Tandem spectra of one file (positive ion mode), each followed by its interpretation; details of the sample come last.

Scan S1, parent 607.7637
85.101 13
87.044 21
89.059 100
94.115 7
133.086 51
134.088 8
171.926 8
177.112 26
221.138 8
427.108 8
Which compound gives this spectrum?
Unassigned. The spectrum may be mixed. Elutes at 2.3 min. Collision energy 35.

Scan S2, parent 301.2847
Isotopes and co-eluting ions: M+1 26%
57.070 5 C4H9+
59.060 4 C2H7N2+
89.059 6
109.871 4
174.051 4
184.892 3
240.232 100 C15H30NO+ (C2H7NO lost)
301.284 4 C17H37N2O2+ (precursor)
Annotation?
[M+H]+ of C17H36N2O2; a weak lead is lauramidopropyl dimethylamine oxide, CCCCCCCCCCCC(=O)NCCC[N+](C)(C)[O-] or something close to it. Elutes at 2.3 min. Collision energy 35.
Candidates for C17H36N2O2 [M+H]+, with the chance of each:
- lauramidopropyl dimethylamine oxide, CCCCCCCCCCCC(=O)NCCC[N+](C)(C)[O-]: 53%
- none of these: 47%

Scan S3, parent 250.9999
59.049 100 C3H7O+ (C3H7Cl2O3P lost)
61.929 15
63.090 12
98.984 90
105.130 13
151.193 13
Which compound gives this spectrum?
Tentatively Bis-(1-chloro-2-propyl) phosphate, CC(CCl)OP(=O)(O)OC(C)CCl (C6H13Cl2O4P, [M+H]+). The spectrum may be mixed. Elutes at 2.3 min. Collision energy 35.
Candidates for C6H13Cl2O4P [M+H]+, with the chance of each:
- Bis-(1-chloro-2-propyl) phosphate, CC(CCl)OP(=O)(O)OC(C)CCl: 63%
- none of these: 37%

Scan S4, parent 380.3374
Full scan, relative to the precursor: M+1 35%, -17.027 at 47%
87.121 40
89.059 93
133.085 44
181.924 48
182.880 43
187.188 43
195.122 100 C8H19O5+ (C12H27N lost)
What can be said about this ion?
[M+NH4]+ of C20H42O5; a weak lead is 3,6,9,12-Tetraoxatetracosan-1-ol, CCCCCCCCCCCCOCCOCCOCCOCCO or something close to it. Elutes at 2.4 min. Collision energy 35.
Candidates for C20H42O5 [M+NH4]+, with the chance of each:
- 3,6,9,12-Tetraoxatetracosan-1-ol, CCCCCCCCCCCCOCCOCCOCCOCCO: 67%
- none of these: 33%

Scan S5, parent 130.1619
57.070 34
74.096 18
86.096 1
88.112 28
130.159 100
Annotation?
Not annotated. The spectrum may be mixed. Elutes at 2.4 min. Collision energy 35.

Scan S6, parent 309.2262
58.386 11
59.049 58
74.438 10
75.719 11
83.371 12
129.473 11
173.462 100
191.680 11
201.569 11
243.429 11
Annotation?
Ion formula probably C15H33O6+. A better scan would help confirm this. Much of the strong signal is not assigned to this ion. Elutes at 2.4 min. Collision energy 35.

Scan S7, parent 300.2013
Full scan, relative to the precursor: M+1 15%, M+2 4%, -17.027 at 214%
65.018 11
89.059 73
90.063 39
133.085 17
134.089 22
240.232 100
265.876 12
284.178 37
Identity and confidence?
The ion is C12H30NO7+. Much of the strong signal is not assigned to this ion. Elutes at 2.4 min. Collision energy 35.

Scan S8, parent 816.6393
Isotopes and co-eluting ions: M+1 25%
89.059 100 C4H9O2+
89.062 19
133.085 93 C6H13O3+
177.111 53 C8H17O4+
235.145 18
296.832 18
353.208 20 C23H29O3+
523.646 18
773.809 21
800.616 81
Annotation?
Ion formula probably C42H90NO13+. A better scan would help confirm this. Elutes at 2.5 min. Collision energy 35.
Candidates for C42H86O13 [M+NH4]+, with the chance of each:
- CCCCCCCCCCCCCCCCCCOCCOCCOCCOCCOCCOCCOCCOCCOCCOCCOCCOCCO: 11%
- none of these: 89%

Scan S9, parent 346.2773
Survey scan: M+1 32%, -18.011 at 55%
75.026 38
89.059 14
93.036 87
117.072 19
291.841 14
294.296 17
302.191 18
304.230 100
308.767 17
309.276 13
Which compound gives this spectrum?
Losses from the precursor: C3H6 to 304.230. Elutes at 2.5 min. Collision energy 35.

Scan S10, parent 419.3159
71.085 41 C5H11+
85.101 27 C6H13+
100.864 9
110.846 9
148.031 10
149.023 100 C8H5O3+
200.937 9
239.116 10
243.194 10 C14H27O3+ (C12H16O lost)
279.311 9
Annotation?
Likely Diisononyl phthalate, CC(C)CCCCCCOC(=O)c1ccccc1C(=O)OCCCCCCC(C)C or a close isomer (C26H42O4, [M+H]+). Elutes at 2.5 min. Collision energy 35.
Candidates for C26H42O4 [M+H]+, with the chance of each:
- Diisononyl phthalate, CC(C)CCCCCCOC(=O)c1ccccc1C(=O)OCCCCCCC(C)C: 20%
- Bis(3,5,5-trimethylhexyl) phthalate, CC(CCOC(=O)c1ccccc1C(=O)OCCC(C)CC(C)(C)C)CC(C)(C)C: 9%
- bis(2,4-dimethylheptyl) benzene-1,2-dicarboxylate, CCCC(C)CC(C)COC(=O)c1ccccc1C(=O)OCC(C)CC(C)CCC: 5%
- Dinonyl phthalate, CCCCCCCCCOC(=O)c1ccccc1C(=O)OCCCCCCCCC: 4%
- none of these: 62%

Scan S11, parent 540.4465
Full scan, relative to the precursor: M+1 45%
71.085 20 C5H11+
87.044 24 C4H7O2+
89.059 100
133.086 75
177.112 28
247.202 21
327.201 60 C14H31O8+
329.079 17
496.149 23
532.070 20
Identity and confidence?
[M+NH4]+ of C28H58O8; a weak lead is CCCCCCCCCCCCCCOCCOCCOCCOCCOCCOCCOCCO or something close to it. Likely class: Organooxygen compounds. Elutes at 2.5 min. Collision energy 35.
Candidates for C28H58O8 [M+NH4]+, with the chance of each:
- CCCCCCCCCCCCCCOCCOCCOCCOCCOCCOCCOCCO: 34%
- none of these: 66%

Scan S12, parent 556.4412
87.044 40 C4H7O2+
89.059 100 C4H9O2+
133.086 68 C6H13O3+
160.062 25
177.112 31 C8H17O4+
191.987 30
215.075 26 C6H15O8+
245.211 29 C14H29O3+
258.849 28
371.228 90 C16H35O9+ (C12H27N lost)
Identity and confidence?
[M+NH4]+ of C28H58O9; a weak lead is Octaethylene glycol monododecyl ether, CCCCCCCCCCCCOCCOCCOCCOCCOCCOCCOCCOCCO or something close to it. Likely class: Organooxygen compounds. Elutes at 2.5 min. Collision energy 35.
Candidates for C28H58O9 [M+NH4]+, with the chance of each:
- Octaethylene glycol monododecyl ether, CCCCCCCCCCCCOCCOCCOCCOCCOCCOCCOCCOCCO: 41%
- none of these: 59%

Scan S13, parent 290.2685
57.070 11 C4H9+
74.060 9 C3H8NO+
88.075 22 C4H10NO+
118.086 7 C5H12NO2+ (C11H24O lost)
122.129 7
126.999 9
242.247 45 C15H32NO+ (CH4O2 lost)
259.323 6
280.014 8
290.268 100 C16H36NO3+ (precursor)
Identity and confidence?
Ion formula probably C16H36NO3+. Elutes at 2.5 min. Collision energy 35.

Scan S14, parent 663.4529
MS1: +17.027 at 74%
327.077 30
383.141 59 C22H24O4P+
389.461 16
439.203 68 C26H32O4P+
495.265 100 C30H40O4P+ (C12H24 lost)
551.328 46 C34H48O4P+ (C8H16 lost)
597.661 15
607.389 67 C38H56O4P+ (C4H8 lost)
633.214 15
663.455 38 C42H64O4P+ (precursor)
Best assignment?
[M+H]+ of C42H63O4P; a weak lead is Tris(2,4-di-tert-butylphenyl)phosphate, CC(C)(C)c1ccc(OP(=O)(Oc2ccc(C(C)(C)C)cc2C(C)(C)C)Oc2ccc(C(C)(C)C)cc2C(C)(C)C)c(C(C)(C)C)c1 or something close to it. Elutes at 2.5 min. Collision energy 35.
Candidates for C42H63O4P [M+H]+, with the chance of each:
- Tris(2,4-di-tert-butylphenyl)phosphate, CC(C)(C)c1ccc(OP(=O)(Oc2ccc(C(C)(C)C)cc2C(C)(C)C)Oc2ccc(C(C)(C)C)cc2C(C)(C)C)c(C(C)(C)C)c1: 37%
- tris(3,5-ditert-butylphenyl) phosphate, CC(C)(C)c1cc(OP(=O)(Oc2cc(C(C)(C)C)cc(C(C)(C)C)c2)Oc2cc(C(C)(C)C)cc(C(C)(C)C)c2)cc(C(C)(C)C)c1: 4%
- none of these: 59%

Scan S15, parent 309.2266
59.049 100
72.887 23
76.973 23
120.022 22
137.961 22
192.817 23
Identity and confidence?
Tentatively PPG (5), CC(O)COC(C)COC(C)COC(C)COC(C)CO (C15H32O6, [M+H]+). Elutes at 2.5 min. Collision energy 35.

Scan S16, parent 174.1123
59.980 10
86.060 100 C4H8NO+ (C4H8O2 lost)
110.849 10
Identity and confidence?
Likely formula C8H15NO3 ([M+H]+, ion C8H16NO3+). Elutes at 2.5 min. Collision energy 35.

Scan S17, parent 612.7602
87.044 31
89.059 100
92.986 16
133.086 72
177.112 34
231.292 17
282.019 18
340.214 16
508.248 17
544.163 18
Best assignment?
Not annotated. The spectrum may be mixed. Elutes at 2.6 min. Collision energy 35.

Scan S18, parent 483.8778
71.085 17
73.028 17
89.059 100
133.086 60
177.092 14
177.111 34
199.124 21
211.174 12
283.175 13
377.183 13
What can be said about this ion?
No annotation. The spectrum may be mixed. Elutes at 2.6 min. Collision energy 35.

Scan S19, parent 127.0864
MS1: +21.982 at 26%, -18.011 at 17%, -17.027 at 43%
70.965 7
85.076 100 C4H9N2+ (C2H2O lost)
85.872 8
99.976 8
114.032 7
123.120 7
What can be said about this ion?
Ion formula probably C6H11N2O+. Elutes at 2.6 min. Collision energy 35.

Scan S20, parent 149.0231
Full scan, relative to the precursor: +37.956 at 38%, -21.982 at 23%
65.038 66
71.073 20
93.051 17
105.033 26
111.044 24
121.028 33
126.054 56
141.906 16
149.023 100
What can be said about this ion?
The ion is C8H5O3+. Elutes at 2.6 min. Collision energy 35.

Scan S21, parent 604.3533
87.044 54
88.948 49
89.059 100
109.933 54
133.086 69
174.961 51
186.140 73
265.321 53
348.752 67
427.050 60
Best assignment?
The ion is C26H54NO14+. A better scan would help confirm this. Much of the strong signal is not assigned to this ion. Elutes at 2.6 min. Collision energy 35.

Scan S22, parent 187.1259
54.895 21
55.054 44 C4H7+ (C5H12N2S lost)
59.073 24
83.085 39 C6H11+ (C3H8N2S lost)
88.021 100 C3H6NS+ (C6H13N lost)
118.967 61
119.902 26
119.975 83
187.126 45 C9H19N2S+ (precursor)
What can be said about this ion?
[M+H]+ of C9H18N2S; a weak lead is 3-cyclohexyl-1,1-dimethylthiourea, CN(C)C(=S)NC1CCCCC1 or something close to it. Elutes at 2.6 min. Collision energy 35.
Candidates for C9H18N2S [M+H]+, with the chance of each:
- 3-cyclohexyl-1,1-dimethylthiourea, CN(C)C(=S)NC1CCCCC1: 41%
- none of these: 59%

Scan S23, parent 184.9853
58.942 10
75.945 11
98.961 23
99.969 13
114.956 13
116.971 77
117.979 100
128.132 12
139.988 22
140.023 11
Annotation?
Likely inorganic or metal-containing ion. Elutes at 2.6 min. Collision energy 35.

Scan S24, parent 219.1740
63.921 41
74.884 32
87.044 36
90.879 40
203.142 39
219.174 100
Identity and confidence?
The ion is C15H23O+. A better scan would help confirm this. Much of the strong signal is not assigned to this ion. The spectrum may be mixed. Elutes at 2.6 min. Collision energy 35.

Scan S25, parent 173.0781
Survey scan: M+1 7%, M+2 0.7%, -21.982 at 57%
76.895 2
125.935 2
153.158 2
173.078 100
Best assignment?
The ion is C6H14NaO4+. Another ion of the same compound would help confirm this. Elutes at 2.6 min. Collision energy 35.

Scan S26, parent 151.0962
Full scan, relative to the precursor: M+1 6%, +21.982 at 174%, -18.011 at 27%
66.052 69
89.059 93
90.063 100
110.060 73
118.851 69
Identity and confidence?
The ion is C6H15O4+. Much of the strong signal is not assigned to this ion. Elutes at 2.6 min. Collision energy 35.

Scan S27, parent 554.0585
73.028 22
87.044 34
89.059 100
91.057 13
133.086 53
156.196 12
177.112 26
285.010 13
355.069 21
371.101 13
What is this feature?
No annotation. The spectrum may be mixed. Elutes at 2.7 min. Collision energy 35.

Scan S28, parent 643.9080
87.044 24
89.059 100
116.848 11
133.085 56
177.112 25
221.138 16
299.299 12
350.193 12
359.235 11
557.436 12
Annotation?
No confident match or formula. The spectrum may be mixed. Elutes at 2.7 min. Collision energy 35.

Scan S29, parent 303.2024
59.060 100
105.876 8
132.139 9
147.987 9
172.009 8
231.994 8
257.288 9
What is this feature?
No confident match or formula. Elutes at 2.8 min. Collision energy 35.

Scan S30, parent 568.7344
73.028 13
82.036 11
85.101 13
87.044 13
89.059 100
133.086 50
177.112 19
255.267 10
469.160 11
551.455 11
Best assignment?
Not annotated. The spectrum may be mixed. Elutes at 2.8 min. Collision energy 35.

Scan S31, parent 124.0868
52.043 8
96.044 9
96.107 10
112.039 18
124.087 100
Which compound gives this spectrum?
The ion is C6H10N3+. A better scan would help confirm this. Elutes at 2.8 min. Collision energy 35.

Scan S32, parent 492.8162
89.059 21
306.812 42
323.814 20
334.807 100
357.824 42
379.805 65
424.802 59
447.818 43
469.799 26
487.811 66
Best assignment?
Likely inorganic or metal-containing ion. Elutes at 2.8 min. Collision energy 35.

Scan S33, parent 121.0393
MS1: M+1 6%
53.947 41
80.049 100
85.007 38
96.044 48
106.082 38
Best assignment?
Ion formula probably C6H5N2O+. A better scan would help confirm this. Much of the strong signal is not assigned to this ion. Elutes at 2.8 min. Collision energy 35.

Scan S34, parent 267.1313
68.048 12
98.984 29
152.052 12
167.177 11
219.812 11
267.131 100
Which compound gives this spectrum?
Ion formula probably C11H20N2NaO4+. A better scan would help confirm this. Elutes at 2.8 min. Collision energy 35.

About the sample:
MS platform: Obitrap ID-X Tribrid
Study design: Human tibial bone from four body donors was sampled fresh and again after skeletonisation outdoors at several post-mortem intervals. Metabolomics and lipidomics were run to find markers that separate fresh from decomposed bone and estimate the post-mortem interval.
Run type: blank
Method: HILIC, positive ESI, metabolomics
Data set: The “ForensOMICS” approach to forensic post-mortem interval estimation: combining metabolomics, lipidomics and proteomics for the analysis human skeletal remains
